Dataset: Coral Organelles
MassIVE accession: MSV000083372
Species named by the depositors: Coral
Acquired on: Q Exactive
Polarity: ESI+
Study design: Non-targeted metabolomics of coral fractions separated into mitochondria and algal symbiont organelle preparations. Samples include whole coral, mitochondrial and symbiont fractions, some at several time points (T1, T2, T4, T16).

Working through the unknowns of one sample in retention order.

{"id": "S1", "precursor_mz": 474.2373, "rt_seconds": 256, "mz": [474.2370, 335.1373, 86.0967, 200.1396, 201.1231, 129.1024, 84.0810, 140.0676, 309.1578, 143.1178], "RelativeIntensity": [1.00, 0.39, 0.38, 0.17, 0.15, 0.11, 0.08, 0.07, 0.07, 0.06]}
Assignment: Ion formula probably C26H33N3NaO4+.
Peak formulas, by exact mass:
- m/z 84.0810 C5H10N+
- m/z 86.0967 C5H12N+
- m/z 129.1024 C6H13N2O+
- m/z 143.1178 C7H15N2O+
- m/z 200.1396 C9H18N3O2+
- m/z 201.1231 C9H17N2O3+
- m/z 309.1578 C17H22N2NaO2+
- m/z 335.1373 C18H20N2NaO3+
- m/z 474.2370 precursor

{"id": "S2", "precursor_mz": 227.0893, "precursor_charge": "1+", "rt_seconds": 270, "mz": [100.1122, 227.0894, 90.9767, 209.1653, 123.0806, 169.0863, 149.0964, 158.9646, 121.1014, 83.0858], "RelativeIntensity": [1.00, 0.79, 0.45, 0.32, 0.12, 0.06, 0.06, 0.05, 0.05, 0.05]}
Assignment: No annotation.

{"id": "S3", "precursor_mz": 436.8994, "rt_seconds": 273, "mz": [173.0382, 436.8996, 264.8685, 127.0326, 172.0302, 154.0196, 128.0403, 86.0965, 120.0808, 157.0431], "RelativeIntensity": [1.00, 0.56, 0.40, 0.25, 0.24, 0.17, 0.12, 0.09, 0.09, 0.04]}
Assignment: Fragments with one fitting formula: 120.0808 C8H10N+, 86.0965 C5H12N+.

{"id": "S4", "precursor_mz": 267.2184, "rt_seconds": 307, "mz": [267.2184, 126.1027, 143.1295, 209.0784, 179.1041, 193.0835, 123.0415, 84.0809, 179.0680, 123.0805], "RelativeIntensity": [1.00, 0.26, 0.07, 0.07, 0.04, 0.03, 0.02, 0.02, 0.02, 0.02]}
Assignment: Formula candidates: C14H27N4O+ (score 0.58, explains 54%). If right, neutral C14H26N4O, [M+H]+. If C14H27N4O+: peaks explained: 143.1295 C6H15N4+, 126.1027 C6H12N3+, 123.0805 C8H11O+, 84.0809 C5H10N+.

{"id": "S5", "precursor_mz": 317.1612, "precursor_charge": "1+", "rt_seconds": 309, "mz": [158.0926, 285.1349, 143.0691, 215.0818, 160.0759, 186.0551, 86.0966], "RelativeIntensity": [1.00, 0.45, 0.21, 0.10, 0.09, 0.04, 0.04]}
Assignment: Mass differences fit CH4O to 285.1349. Formula candidates: C16H21N4O3+ (score 0.85, explains 95%). If right, neutral C16H20N4O3, [M+H]+. If C16H21N4O3+: fragment formulas: 285.1349 C15H17N4O2+, 215.0818 C12H11N2O2+, 160.0759 C10H10NO+, 158.0926 C6H12N3O2+.

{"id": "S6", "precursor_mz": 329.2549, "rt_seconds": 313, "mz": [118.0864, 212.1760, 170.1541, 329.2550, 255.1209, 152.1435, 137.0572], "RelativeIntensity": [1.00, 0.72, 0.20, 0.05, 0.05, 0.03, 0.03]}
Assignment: Formula candidates: C16H33N4O3+ (score 0.69, explains 72%). If right, neutral C16H32N4O3, [M+H]+. If C16H33N4O3+: peaks explained: 212.1760 C11H22N3O+, 170.1541 C10H20NO+, 118.0864 C5H12NO2+.

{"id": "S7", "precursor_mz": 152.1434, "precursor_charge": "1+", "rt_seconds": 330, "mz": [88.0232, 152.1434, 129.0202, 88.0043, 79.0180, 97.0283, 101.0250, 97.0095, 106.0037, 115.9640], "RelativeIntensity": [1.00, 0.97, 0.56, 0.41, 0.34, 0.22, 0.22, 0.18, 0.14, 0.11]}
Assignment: Ion formula probably C10H18N+. Some main peaks are unassigned, so the spectrum may be mixed.

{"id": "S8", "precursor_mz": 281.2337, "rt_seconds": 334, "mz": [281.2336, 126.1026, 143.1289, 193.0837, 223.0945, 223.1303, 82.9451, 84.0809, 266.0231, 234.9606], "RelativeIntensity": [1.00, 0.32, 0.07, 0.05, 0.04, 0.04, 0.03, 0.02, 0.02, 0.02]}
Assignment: Fragments with one fitting formula: 143.1289 C6H15N4+, 126.1026 C6H12N3+, 84.0809 C5H10N+.

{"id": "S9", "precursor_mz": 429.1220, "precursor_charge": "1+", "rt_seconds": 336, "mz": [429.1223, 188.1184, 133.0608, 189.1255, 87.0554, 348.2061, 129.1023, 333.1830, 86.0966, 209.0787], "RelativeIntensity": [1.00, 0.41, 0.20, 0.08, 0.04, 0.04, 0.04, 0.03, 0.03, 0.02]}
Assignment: Fragments with one fitting formula: 129.1023 C6H13N2O+, 87.0554 C3H7N2O+, 86.0966 C5H12N+.

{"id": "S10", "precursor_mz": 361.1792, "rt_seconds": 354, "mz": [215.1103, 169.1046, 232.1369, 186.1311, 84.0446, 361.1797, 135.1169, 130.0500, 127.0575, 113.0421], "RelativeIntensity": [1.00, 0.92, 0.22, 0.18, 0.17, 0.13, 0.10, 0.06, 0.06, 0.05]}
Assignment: Ion formula probably C16H29N2O5S+.
Peak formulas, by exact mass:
- m/z 84.0446 C4H6NO+
- m/z 113.0421 C6H9S+
- m/z 127.0575 C7H11S+
- m/z 130.0500 C5H8NO3+
- m/z 135.1169 C10H15+
- m/z 169.1046 C10H17S+
- m/z 186.1311 C10H20NS+
- m/z 215.1103 C11H19O2S+
- m/z 232.1369 C11H22NO2S+
- m/z 361.1797 precursor

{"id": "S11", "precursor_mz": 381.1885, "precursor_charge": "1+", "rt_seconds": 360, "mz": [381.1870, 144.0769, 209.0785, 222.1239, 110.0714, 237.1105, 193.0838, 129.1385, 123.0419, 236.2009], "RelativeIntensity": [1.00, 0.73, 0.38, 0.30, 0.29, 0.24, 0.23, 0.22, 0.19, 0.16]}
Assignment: Ion formula probably C18H30NaO7+. A better scan would help confirm this.

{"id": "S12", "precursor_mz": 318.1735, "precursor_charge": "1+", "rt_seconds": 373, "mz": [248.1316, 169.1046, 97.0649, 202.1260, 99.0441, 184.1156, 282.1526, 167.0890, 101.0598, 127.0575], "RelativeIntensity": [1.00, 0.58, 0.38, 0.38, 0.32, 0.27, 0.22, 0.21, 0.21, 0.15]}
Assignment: C15H28NO4S+; most likely C15H27NO4S as [M+H]+. No structure assigned. Class: Carboxylic acids and derivatives.
Peak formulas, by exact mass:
- m/z 97.0649 C6H9O+
- m/z 99.0441 C5H7O2+
- m/z 101.0598 C5H9O2+
- m/z 127.0575 C7H11S+
- m/z 167.0890 C10H15S+
- m/z 169.1046 C10H17S+
- m/z 184.1156 C10H18NS+
- m/z 202.1260 C10H20NOS+
- m/z 248.1316 C11H22NO3S+ (loss of C4H6O)
- m/z 282.1526 C15H24NO2S+ (loss of 2 H2O)

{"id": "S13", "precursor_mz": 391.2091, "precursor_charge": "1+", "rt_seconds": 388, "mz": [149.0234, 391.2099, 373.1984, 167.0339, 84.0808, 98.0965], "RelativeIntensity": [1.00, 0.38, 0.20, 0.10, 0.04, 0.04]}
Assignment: Ion formula probably C20H32NaO6+.
Peak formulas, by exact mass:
- m/z 149.0234 C8H5O3+
- m/z 167.0339 C8H7O4+
- m/z 373.1984 C20H30NaO5+ (loss of H2O)
- m/z 391.2099 precursor

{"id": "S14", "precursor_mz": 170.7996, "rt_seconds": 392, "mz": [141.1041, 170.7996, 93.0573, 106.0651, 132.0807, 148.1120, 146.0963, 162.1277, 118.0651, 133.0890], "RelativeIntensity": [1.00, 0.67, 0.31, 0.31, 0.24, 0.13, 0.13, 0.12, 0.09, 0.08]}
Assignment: Unknown.

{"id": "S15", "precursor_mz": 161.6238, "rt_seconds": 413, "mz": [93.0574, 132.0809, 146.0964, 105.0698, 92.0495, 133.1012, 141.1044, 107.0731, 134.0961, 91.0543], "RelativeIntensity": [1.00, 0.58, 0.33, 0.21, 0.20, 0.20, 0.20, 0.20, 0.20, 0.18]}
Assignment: No confident match or formula.

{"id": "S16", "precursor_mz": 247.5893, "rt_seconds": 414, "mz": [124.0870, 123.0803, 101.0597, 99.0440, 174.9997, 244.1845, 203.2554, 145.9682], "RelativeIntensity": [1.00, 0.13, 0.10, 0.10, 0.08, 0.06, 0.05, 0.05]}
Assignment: No annotation.

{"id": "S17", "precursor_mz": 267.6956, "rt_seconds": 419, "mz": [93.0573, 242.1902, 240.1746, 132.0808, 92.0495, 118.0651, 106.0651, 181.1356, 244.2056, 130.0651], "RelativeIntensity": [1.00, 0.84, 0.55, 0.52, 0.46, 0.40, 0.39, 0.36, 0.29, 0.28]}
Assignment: Unassigned.

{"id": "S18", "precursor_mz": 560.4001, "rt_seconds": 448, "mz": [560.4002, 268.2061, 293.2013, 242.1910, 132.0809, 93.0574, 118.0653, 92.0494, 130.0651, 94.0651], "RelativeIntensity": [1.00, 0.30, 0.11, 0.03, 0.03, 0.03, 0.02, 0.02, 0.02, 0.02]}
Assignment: Fragments with one fitting formula: 132.0809 C9H10N+, 130.0651 C9H8N+, 118.0653 C8H8N+, 94.0651 C6H8N+, 92.0494 C6H6N+.

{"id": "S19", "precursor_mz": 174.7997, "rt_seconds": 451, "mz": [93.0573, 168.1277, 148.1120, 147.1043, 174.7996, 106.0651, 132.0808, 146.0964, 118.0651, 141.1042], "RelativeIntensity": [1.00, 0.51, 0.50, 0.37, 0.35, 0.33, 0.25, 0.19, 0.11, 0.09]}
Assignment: Unassigned.

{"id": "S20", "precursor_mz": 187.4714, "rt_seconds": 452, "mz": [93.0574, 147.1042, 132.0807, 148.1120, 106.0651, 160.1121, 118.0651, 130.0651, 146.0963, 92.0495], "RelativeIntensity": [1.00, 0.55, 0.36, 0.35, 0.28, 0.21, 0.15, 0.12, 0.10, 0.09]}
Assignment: No annotation.

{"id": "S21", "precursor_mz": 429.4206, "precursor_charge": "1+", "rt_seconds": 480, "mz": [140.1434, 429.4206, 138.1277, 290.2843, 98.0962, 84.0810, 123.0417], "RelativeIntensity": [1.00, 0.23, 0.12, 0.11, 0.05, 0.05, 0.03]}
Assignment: Tentatively CC(C)=CCNCCCCN(CC=C(C)C)CC1C(C)=CCC2C(C)(C)CCCC12C or a related isomer (C29H52N2, [M+H]+).
Ranked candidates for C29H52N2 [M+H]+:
- 0.25 CC(C)=CCNCCCCN(CC=C(C)C)CC1C(C)=CCC2C(C)(C)CCCC12C
- 0.75 something else
Peak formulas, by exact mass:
- m/z 84.0810 C5H10N+
- m/z 98.0962 C6H12N+
- m/z 138.1277 C9H16N+
- m/z 140.1434 C9H18N+
- m/z 290.2843 C20H36N+
- m/z 429.4206 precursor

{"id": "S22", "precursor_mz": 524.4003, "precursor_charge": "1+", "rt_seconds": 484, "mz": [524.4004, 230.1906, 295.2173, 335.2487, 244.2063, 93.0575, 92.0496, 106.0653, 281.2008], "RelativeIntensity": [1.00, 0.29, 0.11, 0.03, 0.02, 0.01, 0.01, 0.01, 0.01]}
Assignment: Ion formula probably C36H50N3+.
Ranked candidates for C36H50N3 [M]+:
- 0.12 C(=CCc1cccnc1)CCCCCCCC[n+]1cccc(CCCCCCC=CCCc2cccnc2)c1
- 0.88 something else
Peak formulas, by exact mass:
- m/z 230.1906 C16H24N+
- m/z 244.2063 C17H26N+
- m/z 295.2173 C20H27N2+
- m/z 335.2487 C23H31N2+
- m/z 524.4004 precursor

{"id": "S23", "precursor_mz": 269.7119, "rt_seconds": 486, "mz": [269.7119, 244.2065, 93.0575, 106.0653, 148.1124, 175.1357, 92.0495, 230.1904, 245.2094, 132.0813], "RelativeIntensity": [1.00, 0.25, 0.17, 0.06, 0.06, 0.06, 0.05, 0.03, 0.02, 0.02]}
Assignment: Unknown.

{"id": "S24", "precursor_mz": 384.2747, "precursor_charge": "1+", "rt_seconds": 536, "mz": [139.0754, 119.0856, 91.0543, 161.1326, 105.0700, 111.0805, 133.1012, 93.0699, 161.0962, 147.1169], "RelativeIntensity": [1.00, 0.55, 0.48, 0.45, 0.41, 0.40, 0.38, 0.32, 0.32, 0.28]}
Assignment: Tentatively the lipid FA 20:4;O3 methyl ester (C21H34O5, [M+NH4]+).
Peak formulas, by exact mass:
- m/z 91.0543 C7H7+
- m/z 93.0699 C7H9+
- m/z 105.0700 C8H9+
- m/z 111.0805 C7H11O+
- m/z 119.0856 C9H11+
- m/z 133.1012 C10H13+
- m/z 139.0754 C8H11O2+
- m/z 147.1169 C11H15+
- m/z 161.0962 C11H13O+
- m/z 161.1326 C12H17+

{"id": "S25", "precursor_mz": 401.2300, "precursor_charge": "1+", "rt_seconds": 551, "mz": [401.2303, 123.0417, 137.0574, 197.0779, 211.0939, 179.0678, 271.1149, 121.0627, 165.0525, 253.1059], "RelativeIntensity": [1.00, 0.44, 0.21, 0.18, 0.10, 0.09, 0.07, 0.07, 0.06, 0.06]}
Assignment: Formula candidates: C22H34NaO5+ (score 0.23, explains 84%).

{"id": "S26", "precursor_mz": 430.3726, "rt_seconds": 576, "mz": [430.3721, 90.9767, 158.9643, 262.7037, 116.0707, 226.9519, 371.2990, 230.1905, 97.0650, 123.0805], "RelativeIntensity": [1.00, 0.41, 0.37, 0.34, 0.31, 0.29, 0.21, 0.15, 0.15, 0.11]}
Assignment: Ion formula probably C24H49N2O4+. The selected precursor is its M+1 isotope peak.

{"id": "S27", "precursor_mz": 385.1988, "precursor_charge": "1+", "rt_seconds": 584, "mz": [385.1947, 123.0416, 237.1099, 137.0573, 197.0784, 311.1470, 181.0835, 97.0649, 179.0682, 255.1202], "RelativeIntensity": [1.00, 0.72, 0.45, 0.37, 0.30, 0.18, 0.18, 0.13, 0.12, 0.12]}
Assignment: Fragments with one fitting formula: 97.0649 C6H9O+. Formula candidates: C21H30NaO5+ (score 0.19, explains 91%).

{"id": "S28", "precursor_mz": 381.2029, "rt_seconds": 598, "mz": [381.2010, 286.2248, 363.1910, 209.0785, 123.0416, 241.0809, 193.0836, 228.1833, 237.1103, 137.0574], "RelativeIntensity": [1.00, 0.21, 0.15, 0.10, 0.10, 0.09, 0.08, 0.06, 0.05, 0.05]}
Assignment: Mass differences fit H2O to 363.1910.

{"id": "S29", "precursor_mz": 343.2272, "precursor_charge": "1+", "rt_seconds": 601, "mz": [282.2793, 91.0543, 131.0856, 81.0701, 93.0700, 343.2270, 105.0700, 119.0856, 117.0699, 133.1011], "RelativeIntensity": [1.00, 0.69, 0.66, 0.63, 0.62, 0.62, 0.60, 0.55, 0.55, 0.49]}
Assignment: C22H31O3+; most likely C22H30O3 as [M+H]+. No structure assigned.
Ranked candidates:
- 0.11 Iloprost, CC#CCC(C)C(O)C=CC1C(O)CC2CC(=CCCCC(=O)O)CC21 as [M+H-H2O]+
- 0.04 CC12CCC3C(CC(O)C45CC4CCC35C)C1CCC21C=CC(=O)O1 as [M+H]+
- 0.03 CCC=CCC1OC1=CC=CCC=CCC=CCC=CCCC(=O)O as [M+H]+
- 0.82 something else
Peak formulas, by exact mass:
- m/z 81.0701 C6H9+
- m/z 91.0543 C7H7+
- m/z 93.0700 C7H9+
- m/z 105.0700 C8H9+
- m/z 117.0699 C9H9+
- m/z 119.0856 C9H11+
- m/z 131.0856 C10H11+
- m/z 133.1011 C10H13+
- m/z 343.2270 precursor

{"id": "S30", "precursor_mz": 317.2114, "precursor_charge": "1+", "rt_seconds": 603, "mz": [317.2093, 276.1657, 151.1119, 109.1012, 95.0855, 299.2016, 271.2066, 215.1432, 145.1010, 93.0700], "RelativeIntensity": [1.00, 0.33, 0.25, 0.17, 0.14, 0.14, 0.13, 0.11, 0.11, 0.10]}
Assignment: Mass differences fit H2O to 299.2016, CH2O2 to 271.2066. Fragments with one fitting formula: 151.1119 C10H15O+, 145.1010 C11H13+, 109.1012 C8H13+, 95.0855 C7H11+, 93.0700 C7H9+.
